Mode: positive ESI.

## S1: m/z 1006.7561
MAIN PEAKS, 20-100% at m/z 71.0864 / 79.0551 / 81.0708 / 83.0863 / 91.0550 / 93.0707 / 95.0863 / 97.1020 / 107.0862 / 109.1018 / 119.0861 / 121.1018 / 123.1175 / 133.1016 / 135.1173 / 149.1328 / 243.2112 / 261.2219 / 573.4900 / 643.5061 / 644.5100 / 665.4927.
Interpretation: Fragments with one fitting formula: 123.1175 C9H15+, 121.1018 C9H13+, 119.0861 C9H11+, 109.1018 C8H13+, 107.0862 C8H11+, 97.1020 C7H13+, 95.0863 C7H11+, 93.0707 C7H9+, 91.0550 C7H7+, 83.0863 C6H11+, 81.0708 C6H9+, 79.0551 C6H7+, 71.0864 C5H11+. Possible markers: 91.0550 (benzyl or tropylium). Formula: undetermined. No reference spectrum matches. tR 14.9 min.

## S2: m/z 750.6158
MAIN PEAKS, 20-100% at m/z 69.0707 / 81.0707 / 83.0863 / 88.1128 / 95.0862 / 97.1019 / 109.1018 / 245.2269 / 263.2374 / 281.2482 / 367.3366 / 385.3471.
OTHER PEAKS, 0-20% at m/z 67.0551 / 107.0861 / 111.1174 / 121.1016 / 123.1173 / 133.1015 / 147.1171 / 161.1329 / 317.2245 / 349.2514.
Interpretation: Fragments with one fitting formula: 123.1173 C9H15+, 121.1016 C9H13+, 111.1174 C8H15+, 109.1018 C8H13+, 107.0861 C8H11+, 97.1019 C7H13+, 95.0862 C7H11+, 88.1128 C5H14N+, 83.0863 C6H11+, 81.0707 C6H9+, 69.0707 C5H9+, 67.0551 C5H7+. Formula candidates: C45H85NO5P+ 0.19. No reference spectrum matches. tR 14.9 min.

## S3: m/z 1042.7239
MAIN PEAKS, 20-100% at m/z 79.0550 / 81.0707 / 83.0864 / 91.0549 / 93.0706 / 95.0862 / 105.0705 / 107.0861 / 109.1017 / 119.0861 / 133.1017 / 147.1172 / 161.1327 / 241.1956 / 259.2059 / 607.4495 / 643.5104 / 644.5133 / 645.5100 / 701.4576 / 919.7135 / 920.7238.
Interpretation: Fragments with one fitting formula: 133.1017 C10H13+, 119.0861 C9H11+, 109.1017 C8H13+, 107.0861 C8H11+, 105.0705 C8H9+, 95.0862 C7H11+, 93.0706 C7H9+, 91.0549 C7H7+, 83.0864 C6H11+, 81.0707 C6H9+, 79.0550 C6H7+. Possible markers: 91.0549 (benzyl or tropylium). Formula: undetermined. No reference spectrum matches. tR 15.0 min.

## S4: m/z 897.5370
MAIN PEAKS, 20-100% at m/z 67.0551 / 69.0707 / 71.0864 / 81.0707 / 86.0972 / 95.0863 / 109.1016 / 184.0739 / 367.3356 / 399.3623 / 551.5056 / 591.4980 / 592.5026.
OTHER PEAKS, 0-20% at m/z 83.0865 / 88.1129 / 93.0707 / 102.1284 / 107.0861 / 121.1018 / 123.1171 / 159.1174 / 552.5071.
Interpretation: Fragments with one fitting formula: 121.1018 C9H13+, 109.1016 C8H13+, 107.0861 C8H11+, 102.1284 C6H16N+, 95.0863 C7H11+, 93.0707 C7H9+, 88.1129 C5H14N+, 86.0972 C5H12N+, 83.0865 C6H11+, 81.0707 C6H9+, 71.0864 C5H11+, 69.0707 C5H9+, 67.0551 C5H7+. Formula: undetermined. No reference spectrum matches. tR 15.0 min.

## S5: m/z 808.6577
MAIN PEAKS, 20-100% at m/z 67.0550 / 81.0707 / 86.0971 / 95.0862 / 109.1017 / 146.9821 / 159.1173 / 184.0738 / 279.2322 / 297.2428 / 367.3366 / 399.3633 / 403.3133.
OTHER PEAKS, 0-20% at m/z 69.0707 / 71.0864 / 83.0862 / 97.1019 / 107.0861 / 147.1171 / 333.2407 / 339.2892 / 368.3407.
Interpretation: Fragments with one fitting formula: 109.1017 C8H13+, 107.0861 C8H11+, 97.1019 C7H13+, 95.0862 C7H11+, 86.0971 C5H12N+, 83.0862 C6H11+, 81.0707 C6H9+, 71.0864 C5H11+, 69.0707 C5H9+, 67.0550 C5H7+. Formula: undetermined. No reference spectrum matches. tR 15.0 min.

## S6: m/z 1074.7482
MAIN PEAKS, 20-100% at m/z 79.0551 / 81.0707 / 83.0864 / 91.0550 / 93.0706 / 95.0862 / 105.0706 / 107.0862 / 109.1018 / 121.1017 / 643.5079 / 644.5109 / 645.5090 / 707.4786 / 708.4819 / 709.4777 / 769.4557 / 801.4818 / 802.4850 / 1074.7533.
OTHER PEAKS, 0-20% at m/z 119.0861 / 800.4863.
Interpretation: Fragments with one fitting formula: 121.1017 C9H13+, 119.0861 C9H11+, 109.1018 C8H13+, 107.0862 C8H11+, 105.0706 C8H9+, 95.0862 C7H11+, 93.0706 C7H9+, 91.0550 C7H7+, 83.0864 C6H11+, 81.0707 C6H9+, 79.0551 C6H7+. Possible markers: 91.0550 (benzyl or tropylium). Formula: undetermined. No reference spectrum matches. tR 15.0 min.

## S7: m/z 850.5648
MAIN PEAKS, 20-100% at m/z 59.0613 / 95.0862 [C7H11+] / 159.1172 [C12H15+] / 184.0738 / 277.2169 / 367.3369 / 381.1963 / 403.3134.
OTHER PEAKS, 0-20% at m/z 69.0708 [C5H9+] / 71.0864 [C5H11+] / 81.0707 [C6H9+] / 86.0972 [C5H12N+] / 88.1129 [C5H14N+] / 93.0706 [C7H9+] / 105.0704 [C8H9+] / 107.0862 [C8H11+] / 109.1018 [C8H13+] / 121.1017 [C9H13+] / 133.1017 [C10H13+] / 147.1175 [C11H15+] / 399.2068 / 399.3645.
Interpretation: Best ion formula, uncertain: C45H82NNaO10P+. Another ion of the same compound would help confirm this. tR 15.0 min.

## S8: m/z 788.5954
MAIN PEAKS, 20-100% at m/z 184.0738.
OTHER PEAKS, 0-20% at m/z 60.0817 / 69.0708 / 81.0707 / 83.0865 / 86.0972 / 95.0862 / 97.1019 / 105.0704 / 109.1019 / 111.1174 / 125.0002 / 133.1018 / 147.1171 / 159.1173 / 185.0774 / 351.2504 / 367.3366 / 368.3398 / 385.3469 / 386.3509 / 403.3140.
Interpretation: Fragments with one fitting formula: 95.0862 C7H11+, 86.0972 C5H12N+, 81.0707 C6H9+. Formula: undetermined. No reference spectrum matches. tR 15.0 min.

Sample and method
Species: Homo sapiens
Instrument: Q-Exactive
Preparation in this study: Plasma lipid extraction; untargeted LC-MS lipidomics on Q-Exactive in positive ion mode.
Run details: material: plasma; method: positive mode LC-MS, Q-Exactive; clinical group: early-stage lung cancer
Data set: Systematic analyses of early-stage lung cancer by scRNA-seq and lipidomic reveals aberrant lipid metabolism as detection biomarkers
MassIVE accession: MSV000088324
